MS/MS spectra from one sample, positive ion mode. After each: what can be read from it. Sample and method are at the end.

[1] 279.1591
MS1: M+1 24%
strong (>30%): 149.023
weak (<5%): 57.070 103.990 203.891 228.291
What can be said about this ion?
Tentatively Diisobutyl phthalate, CC(C)COC(=O)c1ccccc1C(=O)OCC(C)C or a related isomer (C16H22O4, [M+H]+). Class: Benzene and substituted derivatives. Estimated probability 0.52. Retention time: 4.4 min. Energy setting: 30.
Structure candidates for C16H22O4 [M+H]+, most likely first: 0.30 Dibutyl phthalate, CCCCOC(=O)c1ccccc1C(=O)OCCCC | 0.13 Diisobutyl phthalate, CC(C)COC(=O)c1ccccc1C(=O)OCC(C)C | 0.04 Octyl hydrogen phthalate, CCCCCCCCOC(=O)c1ccccc1C(=O)O | 0.53 not listed
Peaks: 149.023 = C8H5O3+

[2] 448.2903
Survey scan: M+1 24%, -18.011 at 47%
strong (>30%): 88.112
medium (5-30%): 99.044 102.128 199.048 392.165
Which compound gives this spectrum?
Small ions: 102.128 C6H16N+, 99.044 C5H7O2+, 88.112 C5H14N+. Formula: undetermined. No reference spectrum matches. Retention time: 4.4 min. Energy setting: 30.

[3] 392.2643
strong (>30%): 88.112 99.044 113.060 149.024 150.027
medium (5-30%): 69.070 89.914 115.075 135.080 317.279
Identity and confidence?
Best ion formula, uncertain: C19H38NO7+. Estimated probability 0.51. The spectrum may be mixed. Retention time: 4.4 min. Energy setting: 30.
Peaks: 69.070 = C5H9+ | 88.112 = C5H14N+ | 99.044 = C5H7O2+ | 113.060 = C6H9O2+ | 115.075 = C6H11O2+ | 135.080 = C9H11O+ | 149.024 = C8H5O3+

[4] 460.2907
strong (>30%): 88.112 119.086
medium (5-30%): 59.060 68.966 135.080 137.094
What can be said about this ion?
Small ions: 135.080 C9H11O+, 119.086 C9H11+, 88.112 C5H14N+, 59.060 C2H7N2+. Formula: undetermined. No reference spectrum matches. The spectrum may be mixed. Retention time: 4.4 min. Energy setting: 30.

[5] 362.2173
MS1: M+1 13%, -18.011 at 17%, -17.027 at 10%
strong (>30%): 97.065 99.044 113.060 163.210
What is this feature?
C17H32NO7+; most likely C17H28O7 as [M+NH4]+. No structure assigned. Estimated probability 0.72. Retention time: 4.4 min. Energy setting: 30.
Structure candidates for C17H28O7 [M+NH4]+, most likely first: 0.29 [6-oxo-6-(2-prop-2-enoyloxyethoxy)hexyl] 6-hydroxyhexanoate, C=CC(=O)OCCOC(=O)CCCCCOC(=O)CCCCCO | 0.71 not listed
Peaks: 97.065 = C6H9O+ | 99.044 = C5H7O2+ | 113.060 = C6H9O2+

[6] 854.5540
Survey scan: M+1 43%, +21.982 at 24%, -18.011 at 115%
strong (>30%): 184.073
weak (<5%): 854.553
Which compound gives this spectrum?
Best ion formula, uncertain: C46H81NO11P+. Estimated probability 0.72. Retention time: 4.4 min. Energy setting: 30.
Peaks: 184.073 = C5H15NO4P+ | 854.553 = precursor

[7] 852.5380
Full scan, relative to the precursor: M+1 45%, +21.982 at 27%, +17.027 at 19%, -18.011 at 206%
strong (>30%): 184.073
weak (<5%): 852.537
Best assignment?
Best ion formula, uncertain: C46H79NO11P+. Class: Glycerophospholipids. Estimated probability 0.81. Retention time: 4.4 min. Energy setting: 30.
Peaks: 184.073 = C5H15NO4P+ | 852.537 = precursor

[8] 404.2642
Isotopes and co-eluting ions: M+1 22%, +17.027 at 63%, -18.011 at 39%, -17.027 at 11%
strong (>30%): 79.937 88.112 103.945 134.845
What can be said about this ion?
Best ion formula, uncertain: C20H38NO7+. A better scan would help confirm this. Much of the strong signal is not assigned to this ion. Retention time: 4.4 min. Energy setting: 30.

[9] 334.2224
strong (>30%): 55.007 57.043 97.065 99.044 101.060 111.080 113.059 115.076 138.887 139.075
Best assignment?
Best ion formula, uncertain: C16H32NO6+. Estimated probability 0.77. The spectrum may be mixed. Retention time: 4.4 min. Energy setting: 30.
Structure candidates for C16H28O6 [M+NH4]+, most likely first: 0.25 CCCCOC1C(C2COC(C)(C)O2)OC2OC(C)(C)OC21 | 0.75 not listed
Peaks: 97.065 = C6H9O+ | 99.044 = C5H7O2+ | 101.060 = C5H9O2+ | 111.080 = C7H11O+ | 113.059 = C6H9O2+ | 115.076 = C6H11O2+ | 139.075 = C8H11O2+

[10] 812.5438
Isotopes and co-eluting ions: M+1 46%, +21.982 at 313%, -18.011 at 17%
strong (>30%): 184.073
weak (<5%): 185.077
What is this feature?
Best ion formula, uncertain: C44H79NO10P+. Estimated probability 0.70. Retention time: 4.4 min. Energy setting: 30.
Peaks: 184.073 = C5H15NO4P+

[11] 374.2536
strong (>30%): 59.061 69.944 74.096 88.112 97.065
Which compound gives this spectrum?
Best ion formula, uncertain: C19H36NO6+. A better scan would help confirm this. Estimated probability 0.89. The spectrum may be mixed. Retention time: 4.4 min. Energy setting: 30.
Peaks: 74.096 = C4H12N+ | 88.112 = C5H14N+ | 97.065 = C6H9O+

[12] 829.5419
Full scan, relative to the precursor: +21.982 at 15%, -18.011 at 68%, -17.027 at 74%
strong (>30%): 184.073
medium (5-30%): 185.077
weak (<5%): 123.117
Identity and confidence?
Best ion formula, uncertain: C44H79NO11P+. Class: Glycerophospholipids. The selected precursor is its M+1 isotope peak. Estimated probability 0.74. Retention time: 4.4 min. Energy setting: 30.

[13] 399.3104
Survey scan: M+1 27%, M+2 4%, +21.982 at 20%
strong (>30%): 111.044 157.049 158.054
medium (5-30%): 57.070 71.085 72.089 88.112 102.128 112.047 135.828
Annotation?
C23H43O5+; most likely C23H42O5 as [M+H]+. No structure assigned. Class: Fatty Acyls. Estimated probability 0.84. Retention time: 4.4 min. Energy setting: 30.
Peaks: 57.070 = C4H9+ | 71.085 = C5H11+ | 111.044 = C6H7O2+ | 157.049 = C7H9O4+

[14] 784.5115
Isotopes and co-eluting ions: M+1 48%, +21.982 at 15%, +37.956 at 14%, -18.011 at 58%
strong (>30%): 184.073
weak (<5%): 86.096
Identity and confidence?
Best ion formula, uncertain: C42H75NO10P+. Estimated probability 0.77. Retention time: 4.4 min. Energy setting: 30.
Peaks: 184.073 = C5H15NO4P+

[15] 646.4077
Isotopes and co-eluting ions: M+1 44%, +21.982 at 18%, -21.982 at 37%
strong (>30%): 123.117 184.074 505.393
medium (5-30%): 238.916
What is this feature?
Best ion formula, uncertain: C33H61NO9P+. Estimated probability 0.71. Retention time: 4.4 min. Energy setting: 30.
Peaks: 123.117 = C9H15+ | 184.074 = C5H15NO4P+

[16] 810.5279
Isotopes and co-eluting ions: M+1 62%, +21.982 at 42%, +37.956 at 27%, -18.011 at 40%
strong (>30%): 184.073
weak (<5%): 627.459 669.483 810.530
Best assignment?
C44H77NO10P+; most likely C44H76NO10P as [M+H]+. No structure assigned. Class: Glycerophospholipids. Estimated probability 0.89. Retention time: 4.4 min. Energy setting: 30.
Structure candidates, most likely first: 0.04 CCCCCCCCCCCCCCCC(=O)OCC(COP(=O)([O-])OCC[N+](C)(C)C)OC(=O)CCCC=CCC1C=CC(=O)C1=CC1OC1CCCCC as [M+H]+ | 0.03 CCCCCC=CC=CC(=O)CCCCCCCC(=O)OC(COC(=O)CCCCCCCCc1oc(CCC)c(C)c1C)COP(=O)(O)OCC[N+](C)(C)C as [M+H]+ | 0.03 CCC=CCC(O)C=CC=CCCCCCCCC(=O)OC(COC(=O)CCCCCCCCc1oc(CCC)c(C)c1C)COP(=O)(O)OCC[N+](C)(C)C as [M+H]+ | 0.03 CCC=CCC(O)C=CC=CCCCCCCCC(=O)OCC(COP(=O)(O)OCC[N+](C)(C)C)OC(=O)CCCCCCCCc1oc(CCC)c(C)c1C as [M+H]+ | 0.87 not listed
Peaks: 184.073 = C5H15NO4P+ | 810.530 = precursor

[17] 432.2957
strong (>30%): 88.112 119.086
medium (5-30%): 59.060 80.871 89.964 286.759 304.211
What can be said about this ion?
Best ion formula, uncertain: C22H42NO7+. A better scan would help confirm this. Estimated probability 0.71. The spectrum may be mixed. Retention time: 4.4 min. Energy setting: 30.
Peaks: 88.112 = C5H14N+ | 119.086 = C9H11+ | 304.211 = C15H30NO5+

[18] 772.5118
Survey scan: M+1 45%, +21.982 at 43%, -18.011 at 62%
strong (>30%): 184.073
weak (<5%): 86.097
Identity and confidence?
Probably PS 35:3, C41H74NO10P, as [M+H]+. Estimated probability 0.72. Retention time: 4.4 min. Energy setting: 30.
Peaks: 86.097 = C5H12N+ | 184.073 = C5H15NO4P+

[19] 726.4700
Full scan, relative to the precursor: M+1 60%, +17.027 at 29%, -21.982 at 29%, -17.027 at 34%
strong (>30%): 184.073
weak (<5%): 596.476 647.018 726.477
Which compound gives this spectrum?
Tentatively the lipid PS O-33:5 (C39H68NO9P, [M+H]+). Estimated probability 0.70. Retention time: 4.4 min. Energy setting: 30.
Peaks: 184.073 = C5H15NO4P+ | 726.477 = precursor

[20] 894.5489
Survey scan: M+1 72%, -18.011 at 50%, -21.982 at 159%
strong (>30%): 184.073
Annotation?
Best ion formula, uncertain: C48H81NO12P+. A better scan would help confirm this. Estimated probability 0.74. Retention time: 4.4 min. Energy setting: 30.
Peaks: 184.073 = C5H15NO4P+

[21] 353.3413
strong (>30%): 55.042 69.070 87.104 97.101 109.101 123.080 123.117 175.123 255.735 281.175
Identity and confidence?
Best ion formula, uncertain: C23H45O2+. Estimated probability 0.65. The spectrum may be mixed. Retention time: 4.4 min. Energy setting: 30.
Structure candidates for C23H44O2 [M+H]+, most likely first: 0.06 C=CCCCCCOC(=O)CCCCCCCCCCCCCCC (in silico) | 0.04 CCCCCOC1CCC(OCC2CCC(CCC)CC2)C(C)C1C | 0.90 not listed
Peaks: 69.070 = C5H9+ | 97.101 = C7H13+ | 109.101 = C8H13+ | 123.080 = C8H11O+ | 123.117 = C9H15+

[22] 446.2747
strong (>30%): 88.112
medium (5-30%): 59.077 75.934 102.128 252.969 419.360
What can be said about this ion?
Small ions: 102.128 C6H16N+, 88.112 C5H14N+. Tentative formulas, best first: C22H40NO8+, score 0.20. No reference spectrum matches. The spectrum may be mixed. Retention time: 4.4 min. Energy setting: 30.

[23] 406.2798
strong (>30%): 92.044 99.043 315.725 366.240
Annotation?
Best ion formula, uncertain: C20H40NO7+. A better scan would help confirm this. Much of the strong signal is not assigned to this ion. The spectrum may be mixed. Retention time: 4.4 min. Energy setting: 30.

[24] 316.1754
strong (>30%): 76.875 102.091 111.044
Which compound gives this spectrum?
Composition C15H26NO6+; not identified further. A better scan would help confirm this. Estimated probability 0.90. The spectrum may be mixed. Retention time: 4.4 min. Energy setting: 30.
Peaks: 102.091 = C5H12NO+ | 111.044 = C6H7O2+

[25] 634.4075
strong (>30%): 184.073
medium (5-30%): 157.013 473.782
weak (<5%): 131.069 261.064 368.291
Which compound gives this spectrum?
Probably PS 26:0, C32H62NO10P, as [M+H-H2O]+. Estimated probability 0.75. The spectrum may be mixed. Retention time: 4.4 min. Energy setting: 30.
Peaks: 131.069 = C6H11O3+ | 157.013 = C6H5O5+ | 184.073 = C5H15NO4P+ | 368.291 = C18H43NO4P+

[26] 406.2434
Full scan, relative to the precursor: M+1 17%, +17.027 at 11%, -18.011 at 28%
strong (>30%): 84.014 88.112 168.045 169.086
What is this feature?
Best ion formula, uncertain: C19H36NO8+. A better scan would help confirm this. Estimated probability 0.75. Retention time: 4.4 min. Energy setting: 30.
Peaks: 168.045 = C11H6NO+ | 169.086 = C9H13O3+

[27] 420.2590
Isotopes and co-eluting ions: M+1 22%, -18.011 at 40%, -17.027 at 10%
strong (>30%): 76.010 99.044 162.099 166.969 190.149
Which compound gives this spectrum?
Best ion formula, uncertain: C20H38NO8+. A better scan would help confirm this. Much of the strong signal is not assigned to this ion. Retention time: 4.4 min. Energy setting: 30.

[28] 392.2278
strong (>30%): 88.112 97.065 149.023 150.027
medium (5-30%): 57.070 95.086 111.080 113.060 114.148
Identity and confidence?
Best ion formula, uncertain: C18H34NO8+. Another ion of the same compound would help confirm this. Estimated probability 0.73. The spectrum may be mixed. Retention time: 4.4 min. Energy setting: 30.
Peaks: 57.070 = C4H9+ | 88.112 = C5H14N+ | 95.086 = C7H11+ | 97.065 = C6H9O+ | 111.080 = C7H11O+ | 113.060 = C6H9O2+ | 149.023 = C8H5O3+

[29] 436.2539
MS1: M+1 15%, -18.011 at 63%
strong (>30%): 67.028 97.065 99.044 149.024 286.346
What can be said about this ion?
Best ion formula, uncertain: C20H38NO9+. The call may need more than this one scan. Estimated probability 0.66. Retention time: 4.4 min. Energy setting: 30.
Peaks: 97.065 = C6H9O+ | 99.044 = C5H7O2+ | 149.024 = C8H5O3+

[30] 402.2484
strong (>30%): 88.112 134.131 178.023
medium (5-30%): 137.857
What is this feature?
Best ion formula, uncertain: C20H36NO7+. A better scan would help confirm this. Estimated probability 0.83. The spectrum may be mixed. Retention time: 4.4 min. Energy setting: 30.
Peaks: 88.112 = C5H14N+

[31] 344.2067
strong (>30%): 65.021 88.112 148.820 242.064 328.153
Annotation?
Best ion formula, uncertain: C17H30NO6+. Another ion of the same compound would help confirm this. Much of the strong signal is not assigned to this ion. The spectrum may be mixed. Retention time: 4.4 min. Energy setting: 30.

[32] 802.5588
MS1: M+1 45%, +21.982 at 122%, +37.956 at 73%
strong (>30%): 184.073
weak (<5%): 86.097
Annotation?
Best ion formula, uncertain: C43H81NO10P+. Retention time: 4.4 min. Energy setting: 30.
Peaks: 184.073 = C5H15NO4P+

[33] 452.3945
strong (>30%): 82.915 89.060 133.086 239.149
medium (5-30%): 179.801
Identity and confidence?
C24H54NO6+; most likely C24H50O6 as [M+NH4]+. No structure assigned. Estimated probability 0.72. The spectrum may be mixed. Retention time: 4.4 min. Energy setting: 30.
Structure candidates for C24H50O6 [M+NH4]+, most likely first: 0.26 CCCCCCCCCCCCCCOCCOCCOCCOCCOCCO | 0.74 not listed
Peaks: 239.149 = C10H23O6+

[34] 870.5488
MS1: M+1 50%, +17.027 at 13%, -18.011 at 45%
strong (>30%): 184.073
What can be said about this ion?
Best ion formula, uncertain: C46H81NO12P+. Estimated probability 0.82. Retention time: 4.5 min. Energy setting: 30.
Structure candidates for C46H81NO12P [M+H]+, most likely first: 0.06 CCCCCC(O)C=CC1C(=O)CC(O)C1CCCCCCC(=O)OCC(COP(=O)(O)OCC[N+](C)(C)C)OC(=O)CCCCCCCCc1oc(CCC)c(C)c1C | 0.06 CCCCCC(O)C=CC1C(=O)CC(O)C1CCCCCCC(=O)OC(COC(=O)CCCCCCCCc1oc(CCC)c(C)c1C)COP(=O)(O)OCC[N+](C)(C)C | 0.88 not listed
Peaks: 184.073 = C5H15NO4P+

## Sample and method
Acquired on: Thermo Orbitrap ID-X Tribrid
Method: positive mode lipidomics, C18
Run type: pooled QC
Run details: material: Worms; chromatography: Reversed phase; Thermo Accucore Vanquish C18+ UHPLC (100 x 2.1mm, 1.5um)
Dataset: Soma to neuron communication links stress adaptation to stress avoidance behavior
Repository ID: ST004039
